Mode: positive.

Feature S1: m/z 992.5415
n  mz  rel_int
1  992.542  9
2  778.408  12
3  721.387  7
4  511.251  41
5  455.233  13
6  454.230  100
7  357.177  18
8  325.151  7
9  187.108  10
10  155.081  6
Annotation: Ion formula probably C44H78N7O18+. Another ion of the same compound would help confirm this. Retention time: 156 s.

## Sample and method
Organism or sample type: Mucilaginibacter sp. OK098
MS platform: Q Exactive
Study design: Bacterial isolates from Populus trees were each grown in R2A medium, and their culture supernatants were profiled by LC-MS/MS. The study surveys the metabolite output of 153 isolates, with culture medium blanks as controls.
This injection: material: culture supernatant; extract: methanol-water (1:1); method: C18 reverse phase, positive mode, Q Exactive; strain: Mucilaginibacter sp. OK098; medium: R2A
Title: Populus trees 153 microbial isolates
Repository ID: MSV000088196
